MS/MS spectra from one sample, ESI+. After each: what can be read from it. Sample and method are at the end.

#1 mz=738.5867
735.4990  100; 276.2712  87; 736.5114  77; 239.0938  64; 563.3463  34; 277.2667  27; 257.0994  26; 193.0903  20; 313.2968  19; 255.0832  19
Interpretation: Composition C43H80NO8+; not identified further. A better scan would help confirm this. Retention time: 10.2 min.

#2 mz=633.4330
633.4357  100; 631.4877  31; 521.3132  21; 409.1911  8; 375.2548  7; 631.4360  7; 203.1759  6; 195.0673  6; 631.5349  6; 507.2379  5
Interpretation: Best ion formula, uncertain: C35H62NaO8+. A better scan would help confirm this. Retention time: 10.2 min.

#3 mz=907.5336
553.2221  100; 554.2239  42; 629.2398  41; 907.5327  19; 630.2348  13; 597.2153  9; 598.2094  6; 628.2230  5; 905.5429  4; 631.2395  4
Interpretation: Best ion formula, uncertain: C55H72N4NaO6+. Retention time: 10.4 min.
Ranked candidates for C55H72N4O6 [M+Na]+: Pheophytin-b, C=Cc1c(C)c2cc3nc(c4c5[nH]c(cc6nc(cc1[nH]2)C(C=O)=C6CC)c(C)c5C(=O)C4C(=O)OC)C(CCC(=O)OCC=C(C)CCCC(C)CCCC(C)CCCC(C)C)C3C, p=12%; other, p=88%

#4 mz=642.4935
211.0606  100 C10H11O5+; 193.0489  24 C10H9O4+; 213.0754  23 C10H13O5+; 639.4581  6; 575.5140  6; 175.0367  5; 229.0680  5; 212.0683  4; 340.2244  4; 530.3412  4
Interpretation: Best ion formula, uncertain: C36H68NO8+. Retention time: 10.4 min.

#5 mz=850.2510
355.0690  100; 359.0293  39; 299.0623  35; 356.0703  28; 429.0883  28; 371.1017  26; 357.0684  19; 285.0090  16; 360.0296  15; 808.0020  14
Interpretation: Likely siloxane background ion. Retention time: 10.4 min.

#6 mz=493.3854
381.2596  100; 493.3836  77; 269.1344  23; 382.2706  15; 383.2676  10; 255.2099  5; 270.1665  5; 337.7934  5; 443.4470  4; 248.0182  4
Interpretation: Candidate ion formulas, none certain: C25H53N2O7+ 0.11. Retention time: 10.5 min.

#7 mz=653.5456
264.1230  100 C14H18NO4+; 262.1065  99 C14H16NO4+; 280.1160  38; 544.3575  33; 192.1367  31; 220.0974  28 C12H14NO3+; 263.1102  24; 236.1260  22; 265.1294  21 C14H19NO4+•; 282.1314  18
Interpretation: Best ion formula, uncertain: C38H73N2O6+. Another ion of the same compound would help confirm this. Retention time: 10.5 min.

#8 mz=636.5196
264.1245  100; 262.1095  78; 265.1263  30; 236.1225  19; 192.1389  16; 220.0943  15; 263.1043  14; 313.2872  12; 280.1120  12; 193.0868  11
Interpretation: Best ion formula, uncertain: C38H70NO6+. A better scan would help confirm this. Retention time: 10.5 min.

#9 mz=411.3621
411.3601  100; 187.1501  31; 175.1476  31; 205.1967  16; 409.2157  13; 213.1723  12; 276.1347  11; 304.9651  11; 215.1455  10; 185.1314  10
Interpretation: Composition C29H47O+; not identified further. A better scan would help confirm this. Retention time: 10.6 min.

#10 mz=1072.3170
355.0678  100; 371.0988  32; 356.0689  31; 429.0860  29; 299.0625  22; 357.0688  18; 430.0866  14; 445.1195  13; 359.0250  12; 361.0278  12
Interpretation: Likely siloxane background ion. Retention time: 10.7 min.

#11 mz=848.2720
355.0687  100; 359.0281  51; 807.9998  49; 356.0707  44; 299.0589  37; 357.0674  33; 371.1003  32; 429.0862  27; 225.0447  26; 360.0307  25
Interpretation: Likely siloxane background ion. Retention time: 10.7 min.

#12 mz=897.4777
563.2274  100 C32H35O9+; 619.2878  68 C36H43O9+; 675.3477  58; 676.3524  27; 564.2368  24 C32H36O9+•; 620.2958  20 C36H44O9+•; 415.1753  13 C23H27O7+; 711.2912  10; 471.2379  6 C27H35O7+; 621.2970  6
Interpretation: Best ion formula, uncertain: C53H69O12+. Retention time: 10.7 min.
Ranked candidates for C53H68O12 [M+H]+: CC(C)(C)c1cc(CCC(=O)OCC(COC(=O)CCc2ccc(O)cc2)(COC(=O)CCc2ccc(O)cc2)COC(=O)CCc2cc(C(C)(C)C)c(O)c(C(C)(C)C)c2)ccc1O (in silico), p=14%; other, p=86%

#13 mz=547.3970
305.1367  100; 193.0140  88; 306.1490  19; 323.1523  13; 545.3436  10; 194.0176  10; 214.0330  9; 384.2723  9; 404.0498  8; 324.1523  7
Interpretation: Composition C33H55O6+; not identified further. A better scan would help confirm this. Retention time: 10.8 min.

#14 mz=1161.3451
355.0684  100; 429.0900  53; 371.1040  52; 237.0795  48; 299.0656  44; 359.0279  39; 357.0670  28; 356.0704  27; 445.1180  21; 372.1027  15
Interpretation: Likely siloxane background ion. A better scan would help confirm this. Retention time: 10.8 min.

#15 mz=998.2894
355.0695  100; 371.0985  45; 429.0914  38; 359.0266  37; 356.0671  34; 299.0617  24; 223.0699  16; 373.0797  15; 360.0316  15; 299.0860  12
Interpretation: Likely siloxane background ion. Retention time: 10.9 min.

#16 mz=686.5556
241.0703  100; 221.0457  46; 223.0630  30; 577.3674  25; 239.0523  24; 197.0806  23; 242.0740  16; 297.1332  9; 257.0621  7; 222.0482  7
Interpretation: Best ion formula, uncertain: C39H76NO8+. A better scan would help confirm this. Retention time: 11.0 min.

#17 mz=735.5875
391.2591  100 C22H35N2O4+; 521.3945  49 C30H53N2O5+; 409.2691  32 C22H37N2O5+; 392.2632  28; 735.5934  24 C43H79N2O7+ (precursor); 522.3980  22; 497.2762  19; 652.5291  15 C42H70NO4+ (loss of CH9NO3); 233.1295  14; 651.5374  13
Interpretation: Best ion formula, uncertain: C43H79N2O7+. Retention time: 11.0 min.

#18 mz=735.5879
391.2572  100 C22H35N2O4+; 409.2674  40 C22H37N2O5+; 735.5883  39 C43H79N2O7+ (precursor); 521.3978  33; 392.2628  20; 522.3969  16; 410.2650  15 C23H38O6+•; 651.5239  14 C42H69NO4+•; 279.1328  13 C14H19N2O4+; 375.2986  12 C23H39N2O2+
Interpretation: Best ion formula, uncertain: C43H79N2O7+. Retention time: 11.0 min.

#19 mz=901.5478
605.2384  100 C35H33N4O6+; 901.5422  97 C55H73N4O7+ (precursor); 606.2452  63 C37H36NO7+; 607.2479  33; 801.4598  33; 593.2748  32 C35H37N4O5+; 625.2620  31 C35H37N4O7+; 623.2514  27 C35H35N4O7+; 573.2127  25 C34H29N4O5+; 773.4188  25 C48H57N2O7+
Interpretation: Best ion formula, uncertain: C55H73N4O7+. A better scan would help confirm this. Retention time: 11.0 min.

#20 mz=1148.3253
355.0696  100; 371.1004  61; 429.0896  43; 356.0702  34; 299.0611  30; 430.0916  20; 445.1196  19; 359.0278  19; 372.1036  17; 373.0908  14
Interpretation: Likely siloxane background ion. Retention time: 11.2 min.

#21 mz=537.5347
282.2786  100 C18H36NO+; 283.2839  32; 281.2970  19; 254.2472  4 C16H32NO+; 299.3003  4; 478.5102  4; 329.2264  3; 219.2288  2; 300.3038  2; 309.1351  2
Interpretation: Tentatively N-[2-(hexadecanoylamino)ethyl]hexadecanamide, CCCCCCCCCCCCCCCC(=O)NCCNC(=O)CCCCCCCCCCCCCCC or a related isomer (C34H68N2O2, [M+H]+). Class: Fatty Acyls. A better scan would help confirm this. Retention time: 11.4 min.
Ranked candidates for C34H68N2O2 [M+H]+: N-[2-(hexadecanoylamino)ethyl]hexadecanamide, CCCCCCCCCCCCCCCC(=O)NCCNC(=O)CCCCCCCCCCCCCCC, p=59%; other, p=41%

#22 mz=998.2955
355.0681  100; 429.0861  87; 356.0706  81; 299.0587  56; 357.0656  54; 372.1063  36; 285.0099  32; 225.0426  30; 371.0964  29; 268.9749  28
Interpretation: Likely siloxane background ion. Retention time: 11.6 min.

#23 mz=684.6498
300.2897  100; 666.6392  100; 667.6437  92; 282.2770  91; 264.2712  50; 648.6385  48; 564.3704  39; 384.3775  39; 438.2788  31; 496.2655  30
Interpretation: Likely the lipid Cer 42:0;O4 (C42H85NO5, [M+H]+). Retention time: 11.6 min.

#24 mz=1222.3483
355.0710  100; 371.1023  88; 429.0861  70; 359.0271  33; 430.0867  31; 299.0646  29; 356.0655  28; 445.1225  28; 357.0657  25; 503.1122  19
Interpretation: Likely siloxane background ion. Retention time: 11.7 min.

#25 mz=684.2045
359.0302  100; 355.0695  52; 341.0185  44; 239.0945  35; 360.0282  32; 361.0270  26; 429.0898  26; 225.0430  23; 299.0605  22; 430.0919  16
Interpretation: Likely siloxane background ion. Retention time: 11.8 min.

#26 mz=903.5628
606.2838  100 C38H40NO6+; 903.5636  92 C55H75N4O7+ (precursor); 607.2884  35; 886.5648  22; 593.2795  21 C37H39NO6+•; 519.2411  19; 592.2600  18; 591.2594  16 C35H35N4O5+; 520.2399  16; 901.5465  15
Interpretation: Best ion formula, uncertain: C55H75N4O7+. Class: Tetrapyrroles and derivatives. Retention time: 12.0 min.
Ranked candidates for C55H74N4O7 [M+H]+: C=Cc1c(C)c2cc3nc(c4c5nc(cc6[nH]c(cc1[nH]2)c(C)c6CC)C(C)=C5C(=O)OC4(O)C(=O)OC)C(CCC(=O)OCC=C(C)CCCC(C)CCCC(C)CCCC(C)C)C3C, p=15%; C=Cc1c(C)c2cc3nc(c4c5nc(cc6[nH]c(cc1[nH]2)c(C)c6CC)C(C)=C5C1(O)OOC41C(=O)OC)C(CCC(=O)OCC=C(C)CCCC(C)CCCC(C)CCCC(C)C)C3C, p=7%; other, p=78%

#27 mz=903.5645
903.5663  100 C55H75N4O7+ (precursor); 606.2853  60 C38H40NO6+; 607.2866  36; 886.5518  27; 901.5515  25; 521.2498  17 C29H35N3O6+•; 887.5775  16; 575.2681  15 C37H37NO5+•; 591.2632  14 C37H37NO6+•; 462.3549  14
Interpretation: Likely formula C55H74N4O7 ([M+H]+, ion C55H75N4O7+). A better scan would help confirm this. Retention time: 12.1 min.

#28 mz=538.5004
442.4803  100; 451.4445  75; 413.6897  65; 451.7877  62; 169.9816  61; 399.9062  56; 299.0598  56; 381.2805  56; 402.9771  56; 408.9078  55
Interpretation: Likely inorganic or metal-containing ion. Retention time: 12.3 min.

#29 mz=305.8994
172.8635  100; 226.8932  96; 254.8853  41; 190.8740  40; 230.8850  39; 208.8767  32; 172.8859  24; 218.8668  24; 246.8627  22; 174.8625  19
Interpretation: Likely inorganic or metal-containing ion. A better scan would help confirm this. Retention time: 12.3 min.

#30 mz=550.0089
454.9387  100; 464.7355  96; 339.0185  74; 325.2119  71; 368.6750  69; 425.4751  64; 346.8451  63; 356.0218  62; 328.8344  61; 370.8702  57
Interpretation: Likely inorganic or metal-containing ion. Retention time: 12.8 min.

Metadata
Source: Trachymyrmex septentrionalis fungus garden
MS platform: maXis
Study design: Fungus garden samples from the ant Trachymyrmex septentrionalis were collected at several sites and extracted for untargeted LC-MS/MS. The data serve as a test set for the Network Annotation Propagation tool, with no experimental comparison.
Material: fungus garden
Extract: dichloromethane/methanol
Method: C18 reversed phase, ESI, maXis Q-TOF
Study: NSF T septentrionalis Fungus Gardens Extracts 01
